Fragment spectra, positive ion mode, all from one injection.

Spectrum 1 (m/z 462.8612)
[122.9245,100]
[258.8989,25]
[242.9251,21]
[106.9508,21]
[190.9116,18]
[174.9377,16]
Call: Reads as inorganic or metal-containing ion. tR 105 s.

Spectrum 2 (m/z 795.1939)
[795.1933,100] "precursor"
[487.0836,40] "C21H20NaO12+"
[469.0706,24]
[331.0979,21] "C21H15O4+"
[675.1489,15]
[777.1786,9]
[337.4200,8]
[451.0640,5] "C21H16NaO10+"
[449.1808,5]
[200.1122,4]
[65.9047,4]
[63.9856,3]
[59.9321,3]
[63.9914,3]
Call: Composition C33H40NaO21+; not identified further. A better scan would help confirm this. tR 120 s.
Candidates for C33H40O21 [M+Na]+, with the chance of each: 0.05 quercetin 3-rutinoside-7-galactoside, CC1OC(OCC2OC(Oc3c(-c4ccc(O)c(O)c4)oc4cc(OC5OC(CO)C(O)C(O)C5O)cc(O)c4c3=O)C(O)C(O)C2O)C(O)C(O)C1O | 0.05 Quercetin 3-rutinoside-4'-glucoside, CC1OC(OCC2OC(Oc3c(-c4ccc(OC5OC(CO)C(O)C(O)C5O)c(O)c4)oc4cc(O)cc(O)c4c3=O)C(O)C(O)C2O)C(O)C(O)C1O | 0.03 CC1OC(OCC2OC(Oc3c(-c4ccc(O)cc4)oc4cc(O)c(OC5OC(CO)C(O)C(O)C5O)c(O)c4c3=O)C(O)C(O)C2O)C(O)C(O)C1O | 0.87 other

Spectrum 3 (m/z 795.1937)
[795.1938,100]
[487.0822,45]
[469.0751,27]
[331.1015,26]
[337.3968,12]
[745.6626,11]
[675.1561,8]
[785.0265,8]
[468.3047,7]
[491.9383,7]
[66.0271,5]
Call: Best ion formula, uncertain: C33H40NaO21+. A better scan would help confirm this. tR 192 s.

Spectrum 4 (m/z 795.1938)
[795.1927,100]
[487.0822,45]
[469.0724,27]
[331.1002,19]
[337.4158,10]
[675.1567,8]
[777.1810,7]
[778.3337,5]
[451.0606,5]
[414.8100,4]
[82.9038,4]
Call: Best ion formula, uncertain: C33H40NaO21+. A better scan would help confirm this. tR 192 s.

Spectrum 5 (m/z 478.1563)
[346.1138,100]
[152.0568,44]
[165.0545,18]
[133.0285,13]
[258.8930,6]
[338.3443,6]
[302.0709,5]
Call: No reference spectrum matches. Formula candidates: C20H32NO8S2+ (84% of fragment height). Assuming C20H32NO8S2+: assigned ions: 346.1138 C15H24NO4S2+, 302.0709 C12H16NO6S+, 165.0545 C9H9O3+, 152.0568 C5H14NS2+, 133.0285 C8H5O2+. Precursor loses C5H8O4 to 346.1138. tR 193 s.

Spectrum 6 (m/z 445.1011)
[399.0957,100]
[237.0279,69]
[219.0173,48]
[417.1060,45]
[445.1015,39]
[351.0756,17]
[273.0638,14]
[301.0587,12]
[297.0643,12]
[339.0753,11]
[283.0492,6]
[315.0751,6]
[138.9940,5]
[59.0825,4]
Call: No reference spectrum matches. Formula candidates: C17H22N2O10P+ (97% of fragment height); C18H22ClN2O9+ (97% of fragment height); C22H18N2NaO7+ (93% of fragment height). Precursor loses CO to 417.1060, CH2O2 to 399.0957. tR 194 s.

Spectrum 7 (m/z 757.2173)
[329.0649,100] "C17H13O7+"
[449.1076,51] "C21H21O11+"
[353.0654,46] "C19H13O7+"
[431.0966,46] "C21H19O10+"
[85.0288,36] "C4H5O2+"
[383.0758,31] "C20H15O8+"
[413.0862,29] "C21H17O9+"
[299.0546,28] "C16H11O6+"
[395.0739,23]
[71.0497,22] "C4H7O+"
[129.0547,11] "C6H9O3+"
[365.0684,6]
[611.1582,5] "C27H31O16+"
[311.0520,5]
[287.0538,5] "C15H11O6+"
[377.0673,5] "C21H13O7+"
[127.0382,4]
[500.2860,3]
[397.1111,3]
[166.0900,3]
[103.1216,3]
[321.0556,3]
Call: Composition C33H41O20+; not identified further. Likely class: Flavonoids. tR 195 s.

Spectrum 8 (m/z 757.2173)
[329.0651,100] "C17H13O7+"
[449.1075,55] "C21H21O11+"
[431.0968,52] "C21H19O10+"
[353.0650,43] "C19H13O7+"
[85.0289,33] "C4H5O2+"
[383.0755,29] "C20H15O8+"
[299.0544,27] "C16H11O6+"
[395.0756,24] "C21H15O8+"
[413.0860,24] "C21H17O9+"
[71.0498,20] "C4H7O+"
[129.0545,10] "C6H9O3+"
[397.1116,7] "C18H21O10+"
[365.0686,6]
[311.0554,5] "C17H11O6+"
[431.1521,5]
[97.0289,4]
[353.1056,3]
[383.1238,3]
[57.0344,3]
[127.0387,2]
[357.3235,2]
[644.7839,2]
Call: Composition C33H41O20+; not identified further. Likely class: Flavonoids. tR 195 s.

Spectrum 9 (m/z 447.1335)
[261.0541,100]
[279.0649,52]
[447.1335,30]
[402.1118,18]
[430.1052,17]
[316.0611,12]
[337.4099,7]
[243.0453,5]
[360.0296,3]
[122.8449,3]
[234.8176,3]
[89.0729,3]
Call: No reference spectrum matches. Formula candidates: C20H23N4O6S+ (81% of fragment height). Assuming C20H23N4O6S+: fragment formulas: 430.1052 C20H20N3O6S+, 402.1118 C19H20N3O5S+. Precursor loses CH3NO to 402.1118. tR 198 s.

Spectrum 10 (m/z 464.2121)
[85.0288,100] "C4H5O2+"
[129.0546,79] "C6H9O3+"
[71.0497,46] "C4H7O+"
[147.0654,31] "C6H11O4+"
[145.0495,13] "C6H9O4+"
[75.0446,12] "C3H7O2+"
[127.0394,12] "C6H7O3+"
[205.0867,11] "C12H13O3+"
[164.0919,11] "C6H14NO4+"
[163.0607,9] "C6H11O5+"
[121.0648,9] "C8H9O+"
[57.0342,8] "C3H5O+"
[313.2993,8]
[97.0284,7] "C5H5O2+"
[139.1652,6]
Call: [M+NH4]+ of C20H30O11; a weak lead is CC1OC(OCC2OC(OCCc3ccc(O)cc3)C(O)C(O)C2O)C(O)C(O)C1O or something close to it. Likely class: Organooxygen compounds. tR 208 s.
Candidates for C20H30O11 [M+NH4]+, with the chance of each: 0.08 crosatoside B, CC1OC(OC2C(OCCc3ccc(O)cc3)OC(CO)C(O)C2O)C(O)C(O)C1O | 0.07 CC1OC(OCC2OC(Oc3ccc(CCO)cc3)C(O)C(O)C2O)C(O)C(O)C1O | 0.05 CC1OC(OCC2OC(OCCc3ccc(O)cc3)C(O)C(O)C2O)C(O)C(O)C1O | 0.80 other

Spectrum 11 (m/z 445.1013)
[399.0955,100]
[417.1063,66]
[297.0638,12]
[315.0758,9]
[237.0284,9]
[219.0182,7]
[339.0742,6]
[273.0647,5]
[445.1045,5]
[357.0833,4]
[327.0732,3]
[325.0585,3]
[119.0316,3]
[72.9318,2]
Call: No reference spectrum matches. Formula candidates: C18H22ClN2O9+ (93% of fragment height); C17H22N2O10P+ (93% of fragment height). Precursor loses CO to 417.1063, CH2O2 to 399.0955. tR 210 s.

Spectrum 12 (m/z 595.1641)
[329.0650,100] "C17H13O7+"
[85.0289,57] "C4H5O2+"
[71.0498,49] "C4H7O+"
[353.0653,39] "C19H13O7+"
[419.1865,35]
[299.0525,32]
[413.0897,31]
[449.1065,25] "C21H21O11+"
[431.0961,22] "C21H19O10+"
[383.0767,20] "C20H15O8+"
[129.0548,20] "C6H9O3+"
[395.0753,18]
[407.2363,8]
[288.8095,7]
[87.0327,7]
[83.0688,6]
[183.8655,6]
[55.9379,5]
Call: Best ion formula, uncertain: C27H31O15+. Likely class: Flavonoids. tR 217 s.

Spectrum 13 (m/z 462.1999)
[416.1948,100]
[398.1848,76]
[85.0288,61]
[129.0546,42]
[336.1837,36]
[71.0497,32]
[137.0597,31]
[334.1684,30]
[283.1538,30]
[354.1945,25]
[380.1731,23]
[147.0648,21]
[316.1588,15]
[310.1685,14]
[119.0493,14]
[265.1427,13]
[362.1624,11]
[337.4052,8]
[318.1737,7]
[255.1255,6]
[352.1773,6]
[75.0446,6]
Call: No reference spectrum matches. Formula candidates: C19H33N3O8P+ (97% of fragment height); C17H36NO11S+ (97% of fragment height). Precursor loses CH2O2 to 416.1948, CH2O2 + H2O to 398.1848. Low-mass fragments fit 85.0288 C4H5O2+, 75.0446 C3H7O2+, 71.0497 C4H7O+. tR 227 s.

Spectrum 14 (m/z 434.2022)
[85.0288,100] "C4H5O2+"
[129.0546,82] "C6H9O3+"
[71.0497,46] "C4H7O+"
[147.0650,33] "C6H11O4+"
[91.0546,15] "C7H7+"
[164.0914,11] "C6H14NO4+"
[97.0288,7] "C5H5O2+"
[145.0492,7] "C6H9O4+"
[83.0497,5] "C5H7O+"
[111.0442,5] "C6H7O2+"
[127.0389,4] "C6H7O3+"
[75.0447,4] "C3H7O2+"
[57.0342,4]
[133.0646,4]
[255.0862,3]
[87.0443,3]
[356.3989,2]
[325.0917,2]
[110.0597,2]
Call: [M+NH4]+ of C19H28O10; a weak lead is CC1OC(OC2C(OCc3ccccc3)OC(CO)C(O)C2O)C(O)C(O)C1O or something close to it. Likely class: Organooxygen compounds. tR 233 s.
Candidates for C19H28O10 [M+NH4]+, with the chance of each: 0.15 hydrangeifolin I, CC1OC(OCC2OC(OCc3ccccc3)C(O)C(O)C2O)C(O)C(O)C1O | 0.12 CC1OC(OC2C(OCc3ccccc3)OC(CO)C(O)C2O)C(O)C(O)C1O | 0.73 other

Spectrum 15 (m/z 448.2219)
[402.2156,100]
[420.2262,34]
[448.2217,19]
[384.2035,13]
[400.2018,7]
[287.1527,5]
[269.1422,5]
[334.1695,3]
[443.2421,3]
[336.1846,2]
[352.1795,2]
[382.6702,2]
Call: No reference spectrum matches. No confident formula. Precursor loses CO to 420.2262, CH2O2 to 402.2156. tR 240 s.

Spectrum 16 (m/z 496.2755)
[496.2749,100] "precursor"
[302.2329,31] "C16H32NO4+"
[320.2436,27] "C16H34NO5+"
[334.2194,23]
[316.2121,12] "C16H30NO5+"
[284.2223,10] "C16H30NO3+"
[337.3344,8]
[337.3732,7]
[146.0451,6] "C5H8NO4+"
[266.2122,5] "C16H28NO2+"
[132.0656,4] "C5H10NO3+"
[100.8880,4]
[186.9252,4]
[66.0750,3]
[50.0461,3]
[162.1789,3]
[141.0256,3]
Call: Best ion formula, uncertain: C22H42NO11+. tR 249 s.
Candidates for C22H41NO11 [M+H]+, with the chance of each: 0.09 CCCCCCCCOC1OC(CO)C(O)C(OC2OC(CO)C(O)C(O)C2O)C1NC(C)=O | 0.08 OCCCCCCC=CCC(O)C(O)C1NC(CO)C(O)C1OC1OC(CO)C(O)C(O)C1O | 0.04 COCCCCCCCCCN1CC(O)C(O)C(O)C1COC1OC(C(=O)O)C(O)C(O)C1O (in silico) | 0.79 other

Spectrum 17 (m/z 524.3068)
[362.2529,100] "C18H36NO6+"
[524.3047,61] "precursor"
[344.2424,25] "C18H34NO5+"
[506.2914,18]
[326.2338,12] "C18H32NO4+"
[162.0477,6]
[132.0657,6] "C5H10NO3+"
[213.0741,6]
[204.2528,5]
[52.9991,5]
Call: Ion C24H46NO11+, likely [M+H]+ of C24H45NO11; structure open. Likely class: Fatty Acyls. tR 249 s.

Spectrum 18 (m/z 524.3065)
[362.2530,100] "C18H36NO6+"
[344.2424,22] "C18H34NO5+"
[326.2319,12] "C18H32NO4+"
[524.3061,8] "precursor"
[298.2373,5] "C17H32NO3+"
[280.2265,3]
[85.0289,3]
[146.0440,2]
Call: Ion C24H46NO11+, likely [M+H]+ of C24H45NO11; structure open. Likely class: Fatty Acyls. tR 254 s.

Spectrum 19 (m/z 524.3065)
[362.2530,100] "C18H36NO6+"
[344.2424,21] "C18H34NO5+"
[326.2323,11] "C18H32NO4+"
[524.3057,8] "precursor"
[298.2372,6] "C17H32NO3+"
[85.0285,3]
[280.2264,3]
[146.0444,2]
[316.2483,2]
Call: Ion C24H46NO11+, likely [M+H]+ of C24H45NO11; structure open. Likely class: Fatty Acyls. tR 255 s.

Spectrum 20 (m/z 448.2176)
[85.0288,100] "C4H5O2+"
[129.0546,74] "C6H9O3+"
[71.0497,43] "C4H7O+"
[147.0650,33] "C6H11O4+"
[164.0916,11] "C6H14NO4+"
[145.0493,11] "C6H9O4+"
[127.0390,7] "C6H7O3+"
[111.0443,5] "C6H7O2+"
[83.0496,5] "C5H7O+"
[75.0446,5] "C3H7O2+"
[163.0599,4] "C6H11O5+"
[57.0342,4] "C3H5O+"
[255.0860,3]
[97.0287,3]
[103.0392,3]
[309.1166,2]
[146.0809,2]
Call: [M+NH4]+ of C20H30O10; a weak lead is CC1OC(OC2C(O)C(CO)OC(OCCc3ccccc3)C2O)C(O)C(O)C1O or something close to it. Likely class: Organooxygen compounds. tR 255 s.
Candidates for C20H30O10 [M+NH4]+, with the chance of each: 0.30 2-Phenylethyl D-rutinoside, CC1OC(OCC2OC(OCCc3ccccc3)C(O)C(O)C2O)C(O)C(O)C1O | 0.05 CC1OC(OC2C(O)C(CO)OC(OCCc3ccccc3)C2O)C(O)C(O)C1O | 0.04 CC1OC(OC2C(OCCc3ccccc3)OC(CO)C(O)C2O)C(O)C(O)C1O | 0.61 other

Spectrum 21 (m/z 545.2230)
[133.0647,100] "C9H9O+"
[207.1378,48] "C13H19O2+"
[189.1270,46] "C13H17O+"
[353.0896,29]
[191.1427,24] "C13H19O+"
[371.1003,16]
[499.1465,12]
[163.1121,7] "C11H15O+"
[141.0186,6] "C6H5O4+"
[127.0396,3]
[386.2258,3]
[453.7453,3]
[450.1359,2]
[306.6657,2]
[69.0344,2]
[230.1631,2]
Call: Best ion formula, uncertain: C25H37O13+. tR 257 s.

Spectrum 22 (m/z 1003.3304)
[329.0652,100] "C17H13O7+"
[431.0968,63] "C21H19O10+"
[449.1074,61] "C21H21O11+"
[353.0656,51] "C19H13O7+"
[413.0848,35]
[299.0551,31] "C16H11O6+"
[383.0763,29] "C20H15O8+"
[395.0747,26] "C21H15O8+"
[247.1174,22] "C11H19O6+"
[229.1074,22] "C11H17O5+"
[127.0389,19] "C6H7O3+"
[71.0498,16] "C4H7O+"
[85.0288,15] "C4H5O2+"
[85.0651,9] "C5H9O+"
[365.0674,9] "C20H13O7+"
[377.0645,8] "C21H13O7+"
[994.2822,7]
[129.0546,7] "C6H9O3+"
[311.0531,7]
[516.9795,6] "C10H13O24+"
[499.6660,5]
Call: Ion C44H59O26+, likely [M+H]+ of C44H58O26; structure open. tR 263 s.

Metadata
Organism or sample type: Albuca bracteata
Acquired on: Orbitrap Fusion
This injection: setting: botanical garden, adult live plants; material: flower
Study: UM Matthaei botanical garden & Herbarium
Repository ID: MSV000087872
